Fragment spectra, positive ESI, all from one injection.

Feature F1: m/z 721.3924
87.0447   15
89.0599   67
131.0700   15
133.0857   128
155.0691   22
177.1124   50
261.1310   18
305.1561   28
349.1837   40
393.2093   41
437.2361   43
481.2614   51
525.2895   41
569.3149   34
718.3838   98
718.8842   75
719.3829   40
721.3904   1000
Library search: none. Formula: undetermined. Fragments with one fitting formula: 133.0857 C6H13O3+, 131.0700 C6H11O3+, 89.0599 C4H9O2+, 87.0447 C4H7O2+. Often a marker: 133.0857 (polyethylene glycol unit), 89.0599 (polyethylene glycol unit); isomers are possible. RT 242 s.

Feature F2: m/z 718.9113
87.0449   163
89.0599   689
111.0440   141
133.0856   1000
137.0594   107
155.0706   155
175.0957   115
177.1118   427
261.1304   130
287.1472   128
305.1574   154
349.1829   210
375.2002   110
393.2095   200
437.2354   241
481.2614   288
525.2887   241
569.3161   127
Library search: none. Formula: undetermined. Fragments with one fitting formula: 155.0706 C8H11O3+, 111.0440 C6H7O2+, 89.0599 C4H9O2+. Often a marker: 89.0599 (polyethylene glycol unit); isomers are possible. RT 243 s.

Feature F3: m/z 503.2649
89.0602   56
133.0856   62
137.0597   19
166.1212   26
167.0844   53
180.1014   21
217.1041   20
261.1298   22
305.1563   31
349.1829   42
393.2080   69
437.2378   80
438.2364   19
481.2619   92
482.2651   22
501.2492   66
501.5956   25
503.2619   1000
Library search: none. Formula: undetermined. Fragments with one fitting formula: 89.0602 C4H9O2+. Often a marker: 89.0602 (polyethylene glycol unit); isomers are possible. RT 244 s.

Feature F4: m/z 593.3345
343.1655   479 = C19H23N2O4+
344.1726   1000 = C19H24N2O4+•
345.1765   231
468.2488   203 = C26H34N3O5+
469.2549   184 = C26H35N3O5+•
470.2601   55
593.3332   389 = C33H45N4O6+ precursor
Likely formula C33H44N4O6 ([M+H]+, ion C33H45N4O6+). RT 247 s.
Structure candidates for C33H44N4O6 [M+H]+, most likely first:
CCC1=C(C)C(Cc2[nH]c(C=C3N=C(CC4NC(=O)C(C)C4CC)C(C)=C3CCC(=O)O)c(CCC(=O)O)c2C)NC1=O (in silico) (0.16)
something else (0.84)

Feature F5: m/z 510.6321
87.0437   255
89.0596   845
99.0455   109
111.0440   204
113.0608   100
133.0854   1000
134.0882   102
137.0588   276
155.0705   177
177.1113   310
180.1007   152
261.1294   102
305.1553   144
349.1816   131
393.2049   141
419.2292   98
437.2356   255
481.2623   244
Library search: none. Formula: undetermined. Fragments with one fitting formula: 155.0705 C8H11O3+, 111.0440 C6H7O2+, 89.0596 C4H9O2+, 87.0437 C4H7O2+. Often a marker: 89.0596 (polyethylene glycol unit); isomers are possible. RT 247 s.

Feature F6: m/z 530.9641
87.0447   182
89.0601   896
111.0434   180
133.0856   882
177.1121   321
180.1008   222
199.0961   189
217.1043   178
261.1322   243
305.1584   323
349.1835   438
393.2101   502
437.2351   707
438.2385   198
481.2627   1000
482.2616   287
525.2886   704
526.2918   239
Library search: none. Formula: undetermined. Fragments with one fitting formula: 133.0856 C6H13O3+, 89.0601 C4H9O2+, 87.0447 C4H7O2+. Often a marker: 133.0856 (polyethylene glycol unit), 89.0601 (polyethylene glycol unit); isomers are possible. RT 247 s.

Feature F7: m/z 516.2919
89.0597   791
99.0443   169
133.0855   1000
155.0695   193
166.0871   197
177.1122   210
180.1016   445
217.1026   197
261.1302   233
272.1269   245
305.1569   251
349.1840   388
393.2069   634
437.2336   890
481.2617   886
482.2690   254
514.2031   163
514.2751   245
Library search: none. Formula: undetermined. Fragments with one fitting formula: 99.0443 C5H7O2+, 89.0597 C4H9O2+. Often a marker: 89.0597 (polyethylene glycol unit); isomers are possible. RT 248 s.

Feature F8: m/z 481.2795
145.1013   580 = C11H13+
161.1320   398 = C12H17+
171.1159   455 = C13H15+
173.1315   648 = C13H17+
187.1483   662 = C14H19+
233.1519   566
243.1375   805 = C16H19O2+
245.1535   404 = C16H21O2+
273.1855   418 = C18H25O2+
297.2229   392
309.1841   650
315.2311   1000 = C21H31O2+
323.2003   427
327.1951   525
339.2319   522 = C23H31O2+
345.2050   461 = C21H29O4+
375.2521   606 = C23H35O4+
385.2365   520 = C24H33O4+
Tentative composition C26H41O8+. RT 249 s.

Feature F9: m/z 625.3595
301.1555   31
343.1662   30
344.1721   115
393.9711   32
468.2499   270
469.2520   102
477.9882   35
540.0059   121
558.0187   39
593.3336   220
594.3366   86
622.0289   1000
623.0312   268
Composition C34H49N4O7+; not identified further. A better scan would help confirm this. Much of the strong signal is not assigned to this ion. RT 249 s.

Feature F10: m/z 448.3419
100.0754   39
128.0707   108 = C6H10NO2+
156.1009   39
161.1317   31
273.2223   41 = C19H29O+
274.0512   35
293.0169   146
306.0251   402
307.0290   58
430.3312   1000 = C27H44NO3+
431.3348   304
432.3348   32
Composition C27H46NO4+; not identified further. A better scan would help confirm this. RT 250 s.

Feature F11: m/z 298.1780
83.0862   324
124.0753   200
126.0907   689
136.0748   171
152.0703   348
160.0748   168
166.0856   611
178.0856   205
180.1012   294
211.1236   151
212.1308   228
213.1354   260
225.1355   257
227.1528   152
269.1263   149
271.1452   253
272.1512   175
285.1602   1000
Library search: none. Formula: undetermined. Fragments with one fitting formula: 152.0703 C8H10NO2+, 83.0862 C6H11+. RT 250 s.

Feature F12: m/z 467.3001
98.0958   259 = C6H12N+
164.0695   183 = C9H10NO2+
171.1151   195
173.1330   248 = C13H17+
176.0691   747 = C8H8N4O+•
187.1477   397 = C14H19+
213.1617   198
218.1171   324 = C13H16NO2+
233.1526   244 = C15H21O2+
243.1379   218 = C16H19O2+
301.0859   1000
301.2519   198 = C21H33O+
302.0892   259
303.0839   989
303.1592   188
313.2176   191
464.1497   450
465.1519   344
Tentative composition C27H39N4O3+. A better scan would help confirm this. RT 252 s.
Structure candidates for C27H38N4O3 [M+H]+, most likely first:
CC(C)C(C(=O)NC(Cc1ccccc1)CC(O)C(N)Cc1ccccc1)N1CCCNC1=O (0.30)
something else (0.70)

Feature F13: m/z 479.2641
99.0441   800 = C5H7O2+
157.1010   240 = C12H13+
159.1161   287 = C12H15+
171.1162   338 = C13H15+
183.1169   292 = C14H15+
187.1111   241 = C13H15O+
197.1332   306
205.1216   395 = C13H17O2+
225.1276   338 = C16H17O+
247.1687   1000 = C16H23O2+
283.1673   278
299.1971   247
323.1636   247
383.2218   243 = C24H31O4+
407.2224   266 = C26H31O4+
425.2330   433 = C26H33O5+
461.2518   419 = C26H37O7+
477.2599   410
Likely formula C26H38O8 ([M+H]+, ion C26H39O8+). RT 253 s.
Structure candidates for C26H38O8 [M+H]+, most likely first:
C=C1CC2C(C)(CCC(=O)O)C(C(C)(C)O)CCC2(C)C2C(=O)OC(C)(C(=O)OC)C(=O)C12C (0.18)
C=C1CC2C(C)(CCC(=O)O)C(C(C)(C)O)CCC2(C)C2(C(=O)OC)C(=O)C(C)(O)C(=O)C12C (0.04)
something else (0.78)

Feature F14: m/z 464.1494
85.0642   127 = C5H9O+
119.0862   148 = C9H11+
157.1010   130 = C12H13+
159.1176   129
161.1332   197 = C12H17+
164.0730   137
171.1163   199 = C13H15+
173.1316   249 = C13H17+
176.0701   451 = C10H10NO2+
188.0689   155
213.1275   132 = C15H17O+
218.1165   228 = C13H16NO2+
301.0876   1000 = C14H19Cl2N2O+
302.0915   280
303.0847   567
389.2328   205
429.2625   140
464.1490   833 = C23H28Cl2N3O3+ precursor
[M+H]+ of C23H27Cl2N3O3; best candidate, uncertain: O=C1CCc2ccc(OCCCCN3CCN(c4ccc(O)c(Cl)c4Cl)CC3)cc2N1. A better scan would help confirm this. RT 254 s.
Structure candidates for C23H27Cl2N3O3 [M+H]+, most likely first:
O=C1CCc2ccc(OCCCCN3CCN(c4ccc(O)c(Cl)c4Cl)CC3)cc2N1 (0.51)
O=C1CCc2ccc(OCCCCN3CC[N+]([O-])(c4cccc(Cl)c4Cl)CC3)cc2N1 (0.05)
O=C1CCc2ccc(OCCCC[N+]3([O-])CCN(c4cccc(Cl)c4Cl)CC3)cc2N1 (0.04)
something else (0.40)

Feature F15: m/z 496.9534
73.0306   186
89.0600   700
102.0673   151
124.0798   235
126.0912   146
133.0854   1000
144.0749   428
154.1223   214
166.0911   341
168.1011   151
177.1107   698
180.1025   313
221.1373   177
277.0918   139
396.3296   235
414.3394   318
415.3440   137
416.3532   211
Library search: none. Formula: undetermined. Fragments with one fitting formula: 154.1223 C9H16NO+, 126.0912 C7H12NO+, 89.0600 C4H9O2+. Often a marker: 89.0600 (polyethylene glycol unit); isomers are possible. RT 259 s.

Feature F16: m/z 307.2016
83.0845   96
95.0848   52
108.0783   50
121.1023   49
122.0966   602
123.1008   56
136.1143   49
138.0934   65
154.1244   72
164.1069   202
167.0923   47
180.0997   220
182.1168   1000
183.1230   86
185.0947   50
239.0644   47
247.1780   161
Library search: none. Candidate ion formulas, none certain: C17H27N2O3+, score 0.56. If right, neutral C17H26N2O3, [M+H]+. Assuming C17H27N2O3+: main product ions: 182.1168 C10H16NO2+, 164.1069 C10H14NO+, 122.0966 C8H12N+, 95.0848 C7H11+, 83.0845 C6H11+. RT 262 s.

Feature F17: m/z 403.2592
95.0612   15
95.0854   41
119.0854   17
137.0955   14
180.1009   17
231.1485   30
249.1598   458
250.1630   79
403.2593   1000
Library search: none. Candidate ion formulas, none certain: C23H35N2O4+, score 0.79. If right, neutral C23H34N2O4, [M+H]+. Assuming C23H35N2O4+: peaks explained: 249.1598 C14H21N2O2+, 231.1485 C14H19N2O+, 95.0854 C7H11+. RT 265 s.

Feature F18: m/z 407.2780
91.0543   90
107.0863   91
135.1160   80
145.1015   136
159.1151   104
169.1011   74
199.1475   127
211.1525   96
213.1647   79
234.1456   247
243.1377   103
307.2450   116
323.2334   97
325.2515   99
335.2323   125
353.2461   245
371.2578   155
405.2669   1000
Composition C24H39O5+; not identified further. RT 270 s.

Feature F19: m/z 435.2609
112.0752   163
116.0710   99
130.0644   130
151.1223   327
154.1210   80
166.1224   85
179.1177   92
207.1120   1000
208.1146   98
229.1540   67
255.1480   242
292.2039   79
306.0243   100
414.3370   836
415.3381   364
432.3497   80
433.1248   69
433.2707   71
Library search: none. Formula: undetermined. Fragments with one fitting formula: 166.1224 C10H16NO+, 151.1223 C9H15N2+, 130.0644 C9H8N+, 116.0710 C5H10NO2+. RT 273 s.

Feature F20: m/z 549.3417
299.1757   546 = C18H23N2O2+
300.1831   1000 = C18H24N2O2+•
301.1868   215
424.2599   143 = C25H34N3O3+
425.2671   215 = C27H37O4+
426.2700   66
549.3429   368 = C32H45N4O4+ precursor
Likely formula C32H44N4O4 ([M+H]+, ion C32H45N4O4+). A better scan would help confirm this. RT 274 s.

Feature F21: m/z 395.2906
81.0704   316 = C6H9+
135.0805   264 = C9H11O+
147.0804   398 = C10H11O+
151.0750   379 = C9H11O2+
157.1014   267 = C12H13+
161.0957   398 = C11H13O+
163.0750   392 = C10H11O2+
175.0745   408 = C11H11O2+
175.1113   360 = C12H15O+
203.1094   302
227.1805   272
245.1898   622 = C17H25O+
273.1845   408
330.2425   1000 = C21H32NO2+
331.2450   258
359.2692   924 = C22H35N2O2+
360.2526   385 = C22H34NO3+
377.2794   701 = C22H37N2O3+
Tentative composition C22H39N2O4+. The call may need more than this one scan. RT 283 s.

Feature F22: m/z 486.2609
126.0915   115 = C7H12NO+
154.1209   91
166.0867   75 = C9H12NO2+
180.1027   256
182.0809   119 = C9H12NO3+
286.1315   112 = C16H18N2O3+•
287.1369   65
301.1546   141 = C17H21N2O3+
325.1546   62 = C19H21N2O3+
345.1446   187 = C18H21N2O5+
346.1523   246 = C18H22N2O5+•
347.1545   78
360.1660   95 = C19H24N2O5+•
361.1754   701 = C19H25N2O5+
362.1765   131
426.2359   88 = C24H32N3O4+
452.2616   62
486.2600   1000 = C26H36N3O6+ precursor
Likely formula C26H35N3O6 ([M+H]+, ion C26H36N3O6+). RT 285 s.

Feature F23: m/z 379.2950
135.0804   168 = C9H11O+
147.0799   403 = C10H11O+
151.0757   248 = C9H11O2+
157.1010   201 = C12H13+
161.0954   241 = C11H13O+
163.0754   389 = C10H11O2+
171.1158   168 = C13H15+
175.0747   424 = C11H11O2+
175.1119   169 = C12H15O+
227.1788   224
245.1911   405
255.1757   162
273.1852   449
290.2104   188 = C18H28NO2+
344.2576   957 = C22H34NO2+
345.2616   187
361.2839   1000 = C22H37N2O2+
362.2880   215
Tentative composition C22H39N2O3+. RT 286 s.

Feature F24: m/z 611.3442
108.0805   79 = C7H10N+
126.0906   56 = C7H12NO+
148.0747   43 = C9H10NO+
150.0912   370 = C9H12NO+
166.0862   118 = C9H12NO2+
168.1013   1000 = C9H14NO2+
169.1053   92
180.1009   95 = C10H14NO2+
233.1652   60 = C14H21N2O+
275.1753   431 = C16H23N2O2+
276.1775   105
293.1859   832 = C16H25N2O3+
294.1888   143
Tentative composition C33H47N4O7+. RT 286 s.

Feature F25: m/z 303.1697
112.0756   113 = C6H10NO+
123.0432   121 = C7H7O2+
124.0750   81 = C7H10NO+
148.0766   115
166.0867   112 = C9H12NO2+
180.1001   62
215.1171   201 = C13H15N2O+
226.1230   97 = C15H16NO+
227.1196   61
228.1251   77
229.1307   70
230.1411   159 = C14H18N2O+•
231.1482   47 = C14H19N2O+
243.1490   1000 = C15H19N2O+
244.1516   130
267.1491   51 = C17H19N2O+
274.1288   44
303.1709   251 = C17H23N2O3+ precursor
[M+H]+ of C17H22N2O3; a weak lead is CCC1=C(C)C(=O)NC1=Cc1[nH]c(C)c(CCC(=O)O)c1C or something close to it. RT 287 s.
Structure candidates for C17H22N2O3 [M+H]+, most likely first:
CCC1=C(C)C(=O)NC1=Cc1[nH]c(C)c(CCC(=O)O)c1C (0.20)
CCC1=C(CC)C(=Cc2[nH]cc(CCC(=O)O)c2C)NC1=O (0.04)
CCC1=C(C)C(=O)NC1=Cc1cc(C)c(CCCC(=O)O)[nH]1 (0.03)
something else (0.73)

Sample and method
Organism: Homo sapiens
Acquired on: maXis
Preparation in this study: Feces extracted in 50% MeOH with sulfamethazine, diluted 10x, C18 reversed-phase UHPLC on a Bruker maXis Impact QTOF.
Extract: 50% methanol
Clinical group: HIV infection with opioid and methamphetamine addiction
Treatment: with buffer
Method: C18 RP-UHPLC, Bruker maXis Impact
Material: feces
Study: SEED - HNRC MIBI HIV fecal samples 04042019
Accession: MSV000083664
